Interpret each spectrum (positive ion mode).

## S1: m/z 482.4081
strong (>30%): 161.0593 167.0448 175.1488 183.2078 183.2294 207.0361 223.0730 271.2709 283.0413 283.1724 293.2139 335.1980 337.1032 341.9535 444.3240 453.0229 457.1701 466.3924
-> The ion is C25H56NO7+. This scan alone may not settle the call. Much of the strong signal is not assigned to this ion. Eluted at 425 s.

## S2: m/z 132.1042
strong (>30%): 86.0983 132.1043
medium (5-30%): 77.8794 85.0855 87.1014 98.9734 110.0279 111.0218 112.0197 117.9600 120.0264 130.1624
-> Mass differences fit CH2O2 to 86.0983. Fragments with one fitting formula: 86.0983 C5H12N+. Eluted at 398 s.

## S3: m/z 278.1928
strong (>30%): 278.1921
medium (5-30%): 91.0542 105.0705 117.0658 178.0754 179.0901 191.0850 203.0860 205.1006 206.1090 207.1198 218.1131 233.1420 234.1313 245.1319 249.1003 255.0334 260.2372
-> The ion is C20H24N+. Eluted at 398 s.

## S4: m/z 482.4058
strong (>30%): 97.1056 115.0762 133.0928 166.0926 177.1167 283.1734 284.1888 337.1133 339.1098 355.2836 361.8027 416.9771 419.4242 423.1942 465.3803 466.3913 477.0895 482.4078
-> Ion formula probably C25H56NO7+. This spectrum alone may not be enough to confirm it. Much of the strong signal is not assigned to this ion. Eluted at 409 s.

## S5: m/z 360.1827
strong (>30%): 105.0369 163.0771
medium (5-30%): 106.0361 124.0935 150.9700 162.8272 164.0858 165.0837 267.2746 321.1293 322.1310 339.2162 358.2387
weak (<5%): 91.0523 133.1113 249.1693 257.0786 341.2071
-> Ion formula probably C20H26NO5+. This scan alone may not settle the call. Estimated probability 0.80. Eluted at 396 s.
Annotated peaks: m/z 163.0771 C10H11O2+ (loss of C10H15NO3)

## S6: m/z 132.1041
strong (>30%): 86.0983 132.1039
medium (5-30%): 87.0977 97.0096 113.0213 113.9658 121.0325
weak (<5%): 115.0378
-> Mass differences fit CH2O2 to 86.0983. Fragments with one fitting formula: 86.0983 C5H12N+. Eluted at 400 s.

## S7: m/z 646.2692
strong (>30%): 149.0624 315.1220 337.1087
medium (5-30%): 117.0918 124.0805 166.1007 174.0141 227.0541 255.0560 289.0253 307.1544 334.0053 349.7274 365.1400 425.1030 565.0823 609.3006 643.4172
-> Tentatively Diethylene glycol dibenzoate, O=C(OCCOCCOC(=O)c1ccccc1)c1ccccc1 (C18H18O5, [2M+NH4]+). This ion alone may not settle the call. Estimated probability 0.54. Eluted at 425 s.
Annotated peaks: m/z 425.1030 C26H17O6+ | m/z 365.1400 C22H21O5+ | m/z 337.1087 C20H17O5+ | m/z 307.1544 C17H23O5+ | m/z 149.0624 C9H9O2+ | m/z 117.0918 C6H13O2+

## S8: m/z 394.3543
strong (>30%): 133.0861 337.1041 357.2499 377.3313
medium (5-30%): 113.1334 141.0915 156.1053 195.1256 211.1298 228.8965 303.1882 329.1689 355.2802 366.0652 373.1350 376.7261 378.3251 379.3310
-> The ion is C21H48NO5+. This scan alone may not settle the call. Much of the strong signal is not assigned to this ion. Eluted at 419 s.

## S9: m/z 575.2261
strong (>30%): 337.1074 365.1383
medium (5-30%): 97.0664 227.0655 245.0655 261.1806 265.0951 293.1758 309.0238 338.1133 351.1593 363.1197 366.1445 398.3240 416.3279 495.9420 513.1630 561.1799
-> Ranked ion formulas (unconfirmed): C26H36N2NaO11+, score 0.10. Eluted at 406 s.

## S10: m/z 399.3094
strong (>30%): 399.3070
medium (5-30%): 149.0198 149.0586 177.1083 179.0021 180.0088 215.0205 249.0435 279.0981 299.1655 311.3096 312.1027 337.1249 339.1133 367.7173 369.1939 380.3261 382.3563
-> The ion is C21H44NaO5+. This ion alone may not settle the call. Much of the strong signal is not assigned to this ion. Eluted at 413 s.

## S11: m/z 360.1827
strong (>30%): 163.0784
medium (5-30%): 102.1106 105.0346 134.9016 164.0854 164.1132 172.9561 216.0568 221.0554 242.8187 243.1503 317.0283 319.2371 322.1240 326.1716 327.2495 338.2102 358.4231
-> Ion formula probably C20H26NO5+. Estimated probability 0.59. Eluted at 397 s.
Annotated peaks: m/z 163.0784 C10H11O2+ (loss of C10H15NO3) | m/z 105.0346 C7H5O+

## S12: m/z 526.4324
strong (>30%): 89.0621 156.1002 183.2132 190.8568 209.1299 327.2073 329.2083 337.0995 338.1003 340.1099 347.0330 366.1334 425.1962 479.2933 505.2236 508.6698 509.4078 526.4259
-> Ion formula probably C27H60NO8+. This ion alone may not settle the call. Much of the strong signal is not assigned to this ion. Eluted at 409 s.

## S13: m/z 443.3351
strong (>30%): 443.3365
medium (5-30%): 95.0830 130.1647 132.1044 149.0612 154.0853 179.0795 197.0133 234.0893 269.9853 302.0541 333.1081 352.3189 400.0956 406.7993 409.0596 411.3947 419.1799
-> Ion formula probably C23H48NaO6+. This ion alone may not settle the call. Eluted at 414 s.

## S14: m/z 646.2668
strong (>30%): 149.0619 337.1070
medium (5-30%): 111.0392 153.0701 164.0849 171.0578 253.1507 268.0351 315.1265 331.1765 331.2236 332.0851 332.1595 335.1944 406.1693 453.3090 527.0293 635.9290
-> Ion formula probably C36H40NO10+. This ion alone may not settle the call. Estimated probability 0.50. Eluted at 422 s.
Annotated peaks: m/z 406.1693 C24H24NO5+ | m/z 332.1595 C11H26NO10+ | m/z 331.1765 C16H27O7+ | m/z 315.1265 C18H19O5+ | m/z 268.0351 C7H10NO10+ | m/z 153.0701 C12H9+ | m/z 149.0619 C9H9O2+

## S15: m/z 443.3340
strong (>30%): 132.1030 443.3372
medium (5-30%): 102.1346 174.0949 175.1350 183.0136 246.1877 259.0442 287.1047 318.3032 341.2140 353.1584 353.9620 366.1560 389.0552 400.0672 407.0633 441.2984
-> Ion formula probably C23H48NaO6+. This ion alone may not settle the call. Much of the strong signal is not assigned to this ion. Eluted at 410 s.

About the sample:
Organism or sample type: Homo sapiens
MS platform: maXis
Preparation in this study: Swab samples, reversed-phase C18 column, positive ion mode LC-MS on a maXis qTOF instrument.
Study design: Skin and body-site metabolomes of human volunteers (surfers) sampled at several body sites. Each volunteer was swabbed at up to nine body sites, allowing comparison of metabolite profiles between body sites.
Material: swab, eye
Method: C18 column, positive mode, maXis
Project: Surferbiome Morocco
